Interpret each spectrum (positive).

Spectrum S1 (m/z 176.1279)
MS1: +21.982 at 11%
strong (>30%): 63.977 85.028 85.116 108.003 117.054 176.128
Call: Ion formula C8H18NO3+; adduct and structure open. RT = 8.6 min Collision energy 50.

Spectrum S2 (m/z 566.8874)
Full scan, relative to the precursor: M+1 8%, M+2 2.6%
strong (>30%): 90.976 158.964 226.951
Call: Likely inorganic or metal-containing ion. Estimated probability 0.80. RT = 8.6 min Collision energy 50.

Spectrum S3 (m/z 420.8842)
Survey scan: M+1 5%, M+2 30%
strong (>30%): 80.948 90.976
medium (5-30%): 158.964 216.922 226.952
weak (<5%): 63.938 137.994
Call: Likely inorganic or metal-containing ion. Estimated probability 0.80. RT = 8.6 min Collision energy 50.

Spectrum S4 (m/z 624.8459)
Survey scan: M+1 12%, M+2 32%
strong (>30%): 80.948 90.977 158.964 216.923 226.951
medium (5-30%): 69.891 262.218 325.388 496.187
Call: Likely inorganic or metal-containing ion. Estimated probability 0.80. RT = 8.6 min Collision energy 50.

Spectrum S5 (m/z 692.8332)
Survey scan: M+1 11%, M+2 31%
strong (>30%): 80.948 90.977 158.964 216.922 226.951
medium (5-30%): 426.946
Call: Likely inorganic or metal-containing ion. Estimated probability 0.80. RT = 8.6 min Collision energy 50.

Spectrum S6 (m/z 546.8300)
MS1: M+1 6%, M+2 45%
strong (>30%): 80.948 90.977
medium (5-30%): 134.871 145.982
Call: Likely inorganic or metal-containing ion. Estimated probability 0.65. RT = 8.6 min Collision energy 50.

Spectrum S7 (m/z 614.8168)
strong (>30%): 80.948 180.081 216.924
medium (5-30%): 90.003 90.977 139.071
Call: Likely inorganic or metal-containing ion. Estimated probability 0.80. RT = 8.6 min Collision energy 50.

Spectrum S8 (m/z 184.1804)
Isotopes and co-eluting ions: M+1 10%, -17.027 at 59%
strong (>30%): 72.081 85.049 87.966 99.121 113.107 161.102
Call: Tentative composition C10H22N3+. Estimated probability 0.87. RT = 8.6 min Collision energy 50.
Peak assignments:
  113.107: C6H13N2+ loss of C4H9N
  72.081: C4H10N+

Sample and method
Organism or sample type: Homo sapiens (uninfected)
MS platform: Thermo Orbitrap Exploris 240
This injection: health: uninfected; material: red blood cells; time: 12 h; treatment: vehicle (DMSO); chromatography: HILIC; Atlantis Premier BEH Z-HILIC (100 x 2.1mm, 1.7um)
Project: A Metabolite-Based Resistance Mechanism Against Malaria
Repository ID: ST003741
